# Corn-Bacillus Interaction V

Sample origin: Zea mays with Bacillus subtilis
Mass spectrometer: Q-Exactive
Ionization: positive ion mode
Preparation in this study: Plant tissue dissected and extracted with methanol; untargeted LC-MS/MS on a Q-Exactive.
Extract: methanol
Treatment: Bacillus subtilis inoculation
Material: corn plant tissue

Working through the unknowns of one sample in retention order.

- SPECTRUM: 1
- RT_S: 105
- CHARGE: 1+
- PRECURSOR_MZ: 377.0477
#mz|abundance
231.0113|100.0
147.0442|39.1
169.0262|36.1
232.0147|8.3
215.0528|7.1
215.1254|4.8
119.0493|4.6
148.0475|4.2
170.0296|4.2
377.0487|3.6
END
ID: [M+Na]+ of C15H14O10; best candidate, uncertain: O=C(O)CC(O)(C(=O)O)C(OC(=O)C=Cc1ccc(O)cc1)C(=O)O.
Chance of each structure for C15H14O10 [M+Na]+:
0.61 O=C(O)CC(O)(C(=O)O)C(OC(=O)C=Cc1ccc(O)cc1)C(=O)O
0.39 not listed
Peak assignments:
377.0487: C15H14NaO10+ precursor
231.0113: C6H8NaO8+
169.0262: C9H6NaO2+
147.0442: C9H7O2+
119.0493: C8H7O+

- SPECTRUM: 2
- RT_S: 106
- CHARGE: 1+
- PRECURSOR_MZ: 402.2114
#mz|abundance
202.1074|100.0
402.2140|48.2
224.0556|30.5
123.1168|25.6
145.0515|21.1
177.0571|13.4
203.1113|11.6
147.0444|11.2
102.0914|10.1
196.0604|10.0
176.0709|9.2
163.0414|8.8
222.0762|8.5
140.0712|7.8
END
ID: C19H32NO8+; most likely C19H31NO8 as [M+H]+. No structure assigned. Likely class: Carboxylic acids and derivatives. This scan alone may not settle the call.
Chance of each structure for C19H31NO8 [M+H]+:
0.18 CC1(C)CC(OC(=O)CCC(=O)O)CC(C)(C)N1CCOC(=O)CCC(=O)O (in silico)
0.82 not listed
Peak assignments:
402.2140: C19H32NO8+ precursor
202.1074: C9H16NO4+
196.0604: C9H10NO4+
177.0571: C13H7N+•
176.0709: C10H10NO2+
147.0444: C9H7O2+
145.0515: C9H7NO+•
140.0712: C7H10NO2+
123.1168: C9H15+
102.0914: C5H12NO+

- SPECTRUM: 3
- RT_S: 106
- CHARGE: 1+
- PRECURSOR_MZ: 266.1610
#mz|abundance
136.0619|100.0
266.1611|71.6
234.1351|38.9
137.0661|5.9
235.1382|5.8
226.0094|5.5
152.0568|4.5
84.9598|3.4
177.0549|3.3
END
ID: Best ion formula, uncertain: C12H20N5O2+.
Peak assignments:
266.1611: C12H20N5O2+ precursor
234.1351: C11H16N5O+ (loss of CH4O)
152.0568: C5H6N5O+
136.0619: C5H6N5+

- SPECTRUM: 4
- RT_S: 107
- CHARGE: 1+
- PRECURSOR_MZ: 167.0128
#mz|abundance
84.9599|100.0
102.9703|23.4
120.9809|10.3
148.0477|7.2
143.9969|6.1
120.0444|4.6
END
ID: Likely calcium adduct ion: CaC5H7N2O2+.

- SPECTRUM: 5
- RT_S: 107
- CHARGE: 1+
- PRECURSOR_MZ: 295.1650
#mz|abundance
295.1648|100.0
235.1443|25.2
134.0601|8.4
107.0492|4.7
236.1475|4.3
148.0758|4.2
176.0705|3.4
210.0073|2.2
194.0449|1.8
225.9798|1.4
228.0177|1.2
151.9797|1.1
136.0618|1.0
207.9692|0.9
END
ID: [M+H]+ of C15H22N2O4; a weak lead is H-Tyr-Leu-OH, CC(C)CC(NC(=O)C(N)Cc1ccc(O)cc1)C(=O)O or something close to it. Likely class: Carboxylic acids and derivatives. This scan alone may not settle the call.
Chance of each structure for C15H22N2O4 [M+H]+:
0.05 H-Tyr-Leu-OH, CC(C)CC(NC(=O)C(N)Cc1ccc(O)cc1)C(=O)O
0.05 H-Tyr-Ile-OH, CCC(C)C(NC(=O)C(N)Cc1ccc(O)cc1)C(=O)O
0.03 CCCCC(NC(=O)C(N)Cc1ccc(O)cc1)C(=O)O
0.87 not listed
Peak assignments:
295.1648: C15H23N2O4+ precursor
235.1443: C13H19N2O2+ (loss of C2H4O2)
194.0449: C9H8NO4+
176.0705: C10H10NO2+
148.0758: C9H10NO+
134.0601: C8H8NO+
107.0492: C7H7O+

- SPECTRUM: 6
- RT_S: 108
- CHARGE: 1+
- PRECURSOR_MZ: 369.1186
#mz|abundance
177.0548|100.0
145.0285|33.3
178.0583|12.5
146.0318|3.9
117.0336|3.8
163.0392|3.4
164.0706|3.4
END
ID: [M+H]+ of C17H20O9; best candidate, uncertain: 3-O-Feruloylquinic acid, COc1cc(C=CC(=O)OC2CC(O)(C(=O)O)CC(O)C2O)ccc1O. Likely class: Organooxygen compounds.
Chance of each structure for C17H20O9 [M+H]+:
0.68 3-O-Feruloylquinic acid, COc1cc(C=CC(=O)OC2CC(O)(C(=O)O)CC(O)C2O)ccc1O
0.08 COc1ccc(C=CC(=O)OC2CC(O)(C(=O)O)CC(O)C2O)cc1O
0.04 4-Feruloylquinic acid, COc1cc(C=CC(=O)OC2C(O)CC(O)(C(=O)O)CC2O)ccc1O
0.20 not listed
Peak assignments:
177.0548: C10H9O3+
145.0285: C9H5O2+

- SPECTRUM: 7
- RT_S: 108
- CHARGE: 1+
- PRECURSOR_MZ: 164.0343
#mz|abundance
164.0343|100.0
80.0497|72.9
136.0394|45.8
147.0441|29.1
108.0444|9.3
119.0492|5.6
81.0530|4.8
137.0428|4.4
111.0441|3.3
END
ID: Best ion formula, uncertain: C8H6NO3+. This scan alone may not settle the call.
Peak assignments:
164.0343: C8H6NO3+ precursor
136.0394: C7H6NO2+ (loss of CO)
108.0444: C6H6NO+ (loss of C2O2)
80.0497: C5H6N+ (loss of C3O3)

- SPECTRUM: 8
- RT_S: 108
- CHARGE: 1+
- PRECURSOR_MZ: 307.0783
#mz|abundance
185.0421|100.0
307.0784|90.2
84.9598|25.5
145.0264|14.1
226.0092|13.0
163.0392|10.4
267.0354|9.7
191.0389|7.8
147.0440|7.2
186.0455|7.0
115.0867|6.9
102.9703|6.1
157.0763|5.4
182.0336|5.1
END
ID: Likely calcium adduct ion: CaC13H19N2O2S+.

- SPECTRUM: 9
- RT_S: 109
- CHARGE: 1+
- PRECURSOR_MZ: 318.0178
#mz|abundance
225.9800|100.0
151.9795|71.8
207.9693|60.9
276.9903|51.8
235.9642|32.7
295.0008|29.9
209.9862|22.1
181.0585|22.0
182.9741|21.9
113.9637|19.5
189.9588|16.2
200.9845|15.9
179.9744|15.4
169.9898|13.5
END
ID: Likely iron adduct ion: FeC12H12N3O4+.

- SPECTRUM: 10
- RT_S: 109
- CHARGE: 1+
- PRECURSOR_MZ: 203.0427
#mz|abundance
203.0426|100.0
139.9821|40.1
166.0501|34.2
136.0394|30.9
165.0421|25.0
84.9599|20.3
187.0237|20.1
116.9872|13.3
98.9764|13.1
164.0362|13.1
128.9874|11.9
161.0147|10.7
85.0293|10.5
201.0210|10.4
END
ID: The ion is C8H8N2NaO3+. This ion alone may not settle the call.

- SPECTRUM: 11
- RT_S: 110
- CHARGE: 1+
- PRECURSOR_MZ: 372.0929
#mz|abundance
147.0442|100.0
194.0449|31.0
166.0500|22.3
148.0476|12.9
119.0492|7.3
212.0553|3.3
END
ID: Best ion formula, uncertain: C15H18NO10+.
Chance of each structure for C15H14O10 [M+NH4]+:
0.30 O=C(O)CC(O)(C(=O)O)C(OC(=O)C=Cc1ccc(O)cc1)C(=O)O
0.70 not listed
Peak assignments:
194.0449: C9H8NO4+
166.0500: C8H8NO3+
147.0442: C9H7O2+
119.0492: C8H7O+

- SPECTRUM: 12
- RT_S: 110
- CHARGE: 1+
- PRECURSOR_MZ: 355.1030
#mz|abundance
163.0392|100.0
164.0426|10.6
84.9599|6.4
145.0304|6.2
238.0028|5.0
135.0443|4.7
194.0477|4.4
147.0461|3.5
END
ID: The ion is C16H19O9+. This scan alone may not settle the call.
Peak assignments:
163.0392: C9H7O3+
135.0443: C8H7O2+

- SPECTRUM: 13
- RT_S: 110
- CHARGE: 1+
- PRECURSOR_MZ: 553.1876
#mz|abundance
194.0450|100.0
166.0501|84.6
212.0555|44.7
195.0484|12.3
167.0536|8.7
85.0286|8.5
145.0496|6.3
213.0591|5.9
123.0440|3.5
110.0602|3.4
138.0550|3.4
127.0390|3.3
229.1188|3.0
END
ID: [M+NH4]+ of C21H29NO15; a weak lead is DIBOA dihexose, COc1ccc2c(c1)OC(OC1OC(CO)C(O)C(OC3OC(CO)C(O)C(O)C3O)C1O)C(=O)N2O or something close to it. Likely class: Benzoxazines.
Chance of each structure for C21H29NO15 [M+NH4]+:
0.26 DIBOA dihexose, COc1ccc2c(c1)OC(OC1OC(CO)C(O)C(OC3OC(CO)C(O)C(O)C3O)C1O)C(=O)N2O
0.13 COc1ccc2c(c1)OC(OC1OC(CO)C(O)C(O)C1O)C(=O)N2OC1OC(CO)C(O)C(O)C1O
0.05 COc1ccc2c(c1)OC(OC1OC(COC3OC(CO)C(O)C(O)C3O)C(O)C(O)C1O)C(=O)N2O (in silico)
0.03 COc1ccc2c(c1)OC(OC1OC(CO)C(OC3OC(CO)C(O)C(O)C3O)C(O)C1O)C(=O)N2O (in silico)
0.03 DIMBOA + O-Hex-Hex, COc1ccc2c(c1)OC(OC1OC(CO)C(O)C(O)C1OC1OC(CO)C(O)C(O)C1O)C(=O)N2O (in silico)
0.50 not listed
Peak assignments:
212.0555: C9H10NO5+
194.0450: C9H8NO4+
166.0501: C8H8NO3+
145.0496: C6H9O4+
85.0286: C4H5O2+

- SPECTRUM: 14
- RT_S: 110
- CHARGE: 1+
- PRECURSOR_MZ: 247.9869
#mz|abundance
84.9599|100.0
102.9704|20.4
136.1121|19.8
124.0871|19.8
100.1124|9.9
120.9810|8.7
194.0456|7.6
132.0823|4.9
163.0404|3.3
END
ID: No formula scored well. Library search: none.

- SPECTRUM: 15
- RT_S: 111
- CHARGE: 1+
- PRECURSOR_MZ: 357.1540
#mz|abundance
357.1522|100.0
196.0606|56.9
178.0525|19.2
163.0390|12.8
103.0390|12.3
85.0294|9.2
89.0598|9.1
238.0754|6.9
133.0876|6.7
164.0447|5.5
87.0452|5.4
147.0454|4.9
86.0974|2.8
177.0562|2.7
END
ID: Small ions: 103.0390 C4H7O3+, 89.0598 C4H9O2+, 87.0452 C4H7O2+, 85.0294 C4H5O2+. Commonly read as 89.0598 (polyethylene glycol unit), though other structures fit. No formula scored well. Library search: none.
